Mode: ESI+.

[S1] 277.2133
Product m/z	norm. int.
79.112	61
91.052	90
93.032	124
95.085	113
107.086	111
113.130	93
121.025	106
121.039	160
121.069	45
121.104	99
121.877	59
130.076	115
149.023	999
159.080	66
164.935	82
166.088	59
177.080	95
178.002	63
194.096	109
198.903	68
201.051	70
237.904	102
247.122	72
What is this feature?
Fragments with one fitting formula: 95.085 C7H11+. RT = 483 s

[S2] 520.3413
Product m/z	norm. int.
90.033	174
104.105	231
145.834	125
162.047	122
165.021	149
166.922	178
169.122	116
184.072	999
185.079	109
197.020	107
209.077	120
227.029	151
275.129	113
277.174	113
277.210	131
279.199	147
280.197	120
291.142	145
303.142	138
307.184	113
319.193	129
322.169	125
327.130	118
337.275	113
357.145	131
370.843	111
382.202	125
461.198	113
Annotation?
Likely formula C26H50NO7P ([M+H]+, ion C26H51NO7P+). RT = 384 s

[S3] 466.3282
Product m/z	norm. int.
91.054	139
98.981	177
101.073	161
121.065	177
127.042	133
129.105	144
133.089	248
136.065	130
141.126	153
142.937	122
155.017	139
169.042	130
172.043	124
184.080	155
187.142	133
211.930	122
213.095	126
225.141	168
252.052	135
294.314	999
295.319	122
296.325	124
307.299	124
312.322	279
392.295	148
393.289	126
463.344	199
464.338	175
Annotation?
Composition C23H49NO6P+; not identified further. A better scan would help confirm this. RT = 458 s

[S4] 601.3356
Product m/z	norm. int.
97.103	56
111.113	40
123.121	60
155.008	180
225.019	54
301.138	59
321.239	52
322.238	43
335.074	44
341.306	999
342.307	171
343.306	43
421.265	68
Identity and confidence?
A weak lead: LPI 18:0, C27H53O12P, [M+H]+. A better scan would help confirm this. (p = 0.69). RT = 437 s.
Peak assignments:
301.138 C11H26O7P+
335.074 C9H20O11P+
341.306 C21H41O3+

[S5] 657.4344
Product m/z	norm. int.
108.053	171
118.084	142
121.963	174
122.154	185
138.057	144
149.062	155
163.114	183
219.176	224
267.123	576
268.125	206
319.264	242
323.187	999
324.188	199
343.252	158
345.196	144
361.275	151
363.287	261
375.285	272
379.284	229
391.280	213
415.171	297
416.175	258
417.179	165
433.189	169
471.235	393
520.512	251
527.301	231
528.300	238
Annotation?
Best ion formula, uncertain: C39H61O8+. A better scan would help confirm this. RT = 518 s

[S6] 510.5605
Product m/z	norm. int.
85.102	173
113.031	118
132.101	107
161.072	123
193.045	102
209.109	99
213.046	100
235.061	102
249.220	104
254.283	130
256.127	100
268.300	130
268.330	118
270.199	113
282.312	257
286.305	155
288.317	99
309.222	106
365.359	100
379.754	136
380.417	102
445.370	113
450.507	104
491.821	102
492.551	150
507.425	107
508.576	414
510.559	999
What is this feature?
Best ion formula, uncertain: C34H72NO+. A better scan would help confirm this. Some main peaks are unassigned, so the spectrum may be mixed. RT = 521 s

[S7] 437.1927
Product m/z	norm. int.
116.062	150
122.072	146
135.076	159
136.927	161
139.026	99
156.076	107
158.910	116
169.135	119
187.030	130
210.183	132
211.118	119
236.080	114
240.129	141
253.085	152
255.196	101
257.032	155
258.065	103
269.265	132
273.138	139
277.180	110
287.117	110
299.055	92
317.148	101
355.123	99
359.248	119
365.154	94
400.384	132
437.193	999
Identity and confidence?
Best ion formula, uncertain: C24H30NaO6+. A better scan would help confirm this. RT = 365 s

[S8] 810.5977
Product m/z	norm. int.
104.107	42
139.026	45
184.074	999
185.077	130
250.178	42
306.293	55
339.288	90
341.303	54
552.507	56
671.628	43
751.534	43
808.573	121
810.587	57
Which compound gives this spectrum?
Probably PC 38:4, C46H84NO8P, as [M+H]+. (p = 0.81). RT = 530 s.
Peak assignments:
104.107 C5H14NO+
250.178 C15H24NO2+
339.288 C21H39O3+
341.303 C21H41O3+

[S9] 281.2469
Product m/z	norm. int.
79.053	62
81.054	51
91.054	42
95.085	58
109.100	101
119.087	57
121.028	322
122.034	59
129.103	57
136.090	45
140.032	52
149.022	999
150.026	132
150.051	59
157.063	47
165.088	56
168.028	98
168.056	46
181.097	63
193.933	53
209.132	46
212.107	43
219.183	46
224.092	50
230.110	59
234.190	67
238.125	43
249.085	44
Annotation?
Best ion formula, uncertain: C18H33O2+. A better scan would help confirm this. Some main peaks are unassigned, so the spectrum may be mixed. RT = 437 s

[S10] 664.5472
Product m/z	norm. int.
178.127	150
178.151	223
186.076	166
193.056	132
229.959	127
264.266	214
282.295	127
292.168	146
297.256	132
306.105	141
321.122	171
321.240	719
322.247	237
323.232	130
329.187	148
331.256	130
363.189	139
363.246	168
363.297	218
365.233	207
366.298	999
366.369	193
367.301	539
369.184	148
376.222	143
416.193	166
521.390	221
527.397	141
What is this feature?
Best ion formula, uncertain: C40H74NO6+. A better scan would help confirm this. RT = 467 s

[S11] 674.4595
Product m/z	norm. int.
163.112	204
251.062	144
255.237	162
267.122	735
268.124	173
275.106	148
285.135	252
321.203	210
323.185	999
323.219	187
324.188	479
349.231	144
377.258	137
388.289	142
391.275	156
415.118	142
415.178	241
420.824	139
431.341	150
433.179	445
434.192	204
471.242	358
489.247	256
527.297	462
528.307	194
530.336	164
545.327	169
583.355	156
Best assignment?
[M+NH4]+ of C39H60O8, probably CC(C)(C)c1cc(CCC(=O)OCC(CO)(CO)COC(=O)CCc2cc(C(C)(C)C)c(O)c(C(C)(C)C)c2)cc(C(C)(C)C)c1O. A better scan would help confirm this. (p = 0.72). RT = 517 s.
Peak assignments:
163.112 C11H15O+
267.122 C14H19O5+
275.106 C19H15O2+
285.135 C14H21O6+
321.203 C19H29O4+
323.185 C18H27O5+
323.219 C19H31O4+
377.258 C22H35NO4+•
431.341 C27H45NO3+•
434.192 C23H30O8+•
489.247 C27H37O8+
528.307 C31H44O7+•
Chance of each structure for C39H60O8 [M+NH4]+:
CC(C)(C)c1cc(CCC(=O)OCC(CO)(CO)COC(=O)CCc2cc(C(C)(C)C)c(O)c(C(C)(C)C)c2)cc(C(C)(C)C)c1O, p=0.72
other, p=0.28

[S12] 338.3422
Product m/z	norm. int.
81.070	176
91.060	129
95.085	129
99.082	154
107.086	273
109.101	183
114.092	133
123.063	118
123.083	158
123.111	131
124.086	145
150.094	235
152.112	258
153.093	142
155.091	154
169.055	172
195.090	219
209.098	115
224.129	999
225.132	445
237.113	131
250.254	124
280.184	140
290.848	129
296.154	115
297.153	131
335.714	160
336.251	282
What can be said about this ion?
Best ion formula, uncertain: C22H44NO+. This spectrum alone may not be enough to confirm it. Some main peaks are unassigned, so the spectrum may be mixed. RT = 504 s

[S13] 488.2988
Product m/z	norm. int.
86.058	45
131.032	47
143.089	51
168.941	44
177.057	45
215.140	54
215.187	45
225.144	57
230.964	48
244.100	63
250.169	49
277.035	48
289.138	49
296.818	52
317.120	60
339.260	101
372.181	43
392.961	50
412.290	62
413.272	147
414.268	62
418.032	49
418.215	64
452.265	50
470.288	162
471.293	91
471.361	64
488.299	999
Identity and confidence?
Best ion formula, uncertain: C26H43NNaO6+. RT = 303 s

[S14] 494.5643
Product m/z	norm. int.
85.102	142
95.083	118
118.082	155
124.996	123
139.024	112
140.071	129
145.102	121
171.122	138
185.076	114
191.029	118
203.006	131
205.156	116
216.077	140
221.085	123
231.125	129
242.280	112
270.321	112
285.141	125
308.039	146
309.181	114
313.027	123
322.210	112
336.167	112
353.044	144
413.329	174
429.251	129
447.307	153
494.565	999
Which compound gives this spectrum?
Best ion formula, uncertain: C34H72N+. A better scan would help confirm this. Some main peaks are unassigned, so the spectrum may be mixed. RT = 481 s

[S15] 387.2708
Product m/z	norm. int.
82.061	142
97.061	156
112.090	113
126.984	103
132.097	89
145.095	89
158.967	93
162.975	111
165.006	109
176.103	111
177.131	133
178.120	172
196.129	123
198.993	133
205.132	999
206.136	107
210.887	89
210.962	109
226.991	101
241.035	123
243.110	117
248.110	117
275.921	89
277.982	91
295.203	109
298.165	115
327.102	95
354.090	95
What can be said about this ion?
Best ion formula, uncertain: C20H36N4NaO2+. A better scan would help confirm this. (p = 0.79). RT = 245 s.
Peak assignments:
82.061 C3H9NNa+
178.120 C9H17NNaO+
243.110 C12H16N2NaO2+

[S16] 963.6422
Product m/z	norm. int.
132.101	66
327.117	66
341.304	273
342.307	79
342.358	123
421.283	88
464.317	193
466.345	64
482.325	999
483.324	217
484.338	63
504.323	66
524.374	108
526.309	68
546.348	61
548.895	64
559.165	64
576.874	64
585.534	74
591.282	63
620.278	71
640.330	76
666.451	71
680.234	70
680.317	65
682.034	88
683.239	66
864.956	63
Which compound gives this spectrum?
Composition C46H97N2O14P2+; not identified further. A better scan would help confirm this. (p = 0.91). RT = 443 s.
Peak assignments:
132.101 C6H14NO2+
341.304 C21H41O3+
585.534 C36H74O3P+
591.282 C23H49N2O11P2+
680.317 C27H56NO14P2+

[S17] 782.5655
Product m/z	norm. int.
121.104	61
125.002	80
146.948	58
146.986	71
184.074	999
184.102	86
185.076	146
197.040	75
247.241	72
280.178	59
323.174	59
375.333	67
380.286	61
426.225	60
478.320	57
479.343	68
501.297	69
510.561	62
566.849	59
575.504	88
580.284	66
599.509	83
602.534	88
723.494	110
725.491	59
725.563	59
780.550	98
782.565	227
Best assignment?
Likely formula C44H80NO8P ([M+H]+, ion C44H81NO8P+). Class: Glycerophospholipids. (p = 0.80). RT = 480 s.
Peak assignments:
146.948 C3O5P+
247.241 C18H31+
501.297 C26H46O7P+
510.561 C34H72NO+
575.504 C37H67O4+
723.494 C41H72O8P+
782.565 precursor

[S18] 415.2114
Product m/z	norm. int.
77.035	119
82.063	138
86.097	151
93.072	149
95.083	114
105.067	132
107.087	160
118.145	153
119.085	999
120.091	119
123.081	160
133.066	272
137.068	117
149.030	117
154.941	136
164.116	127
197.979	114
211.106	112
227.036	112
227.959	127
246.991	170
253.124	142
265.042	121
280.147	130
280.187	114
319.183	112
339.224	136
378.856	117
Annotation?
Fragments with one fitting formula: 119.085 C9H11+, 86.097 C5H12N+. Often a marker: 86.097 (leucine or isoleucine immonium); isomers are possible. RT = 366 s

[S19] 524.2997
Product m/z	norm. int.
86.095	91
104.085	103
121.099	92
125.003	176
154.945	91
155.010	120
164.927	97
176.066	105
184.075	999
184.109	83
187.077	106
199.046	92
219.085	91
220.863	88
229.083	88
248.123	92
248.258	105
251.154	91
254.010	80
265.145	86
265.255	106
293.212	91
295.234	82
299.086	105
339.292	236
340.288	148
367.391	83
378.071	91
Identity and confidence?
Best ion formula, uncertain: C24H47NO9P+. Class: Glycerophospholipids. (p = 0.59). RT = 405 s.
Peak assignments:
155.010 C3H8O5P+
184.109 C6H19NO3P+
219.085 C9H15O6+
229.083 C7H18O6P+
293.212 C18H29O3+

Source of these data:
Acquired on: maXis
Run type: medium control
Title: Bicarbonate and Pseudomonas 3D
MassIVE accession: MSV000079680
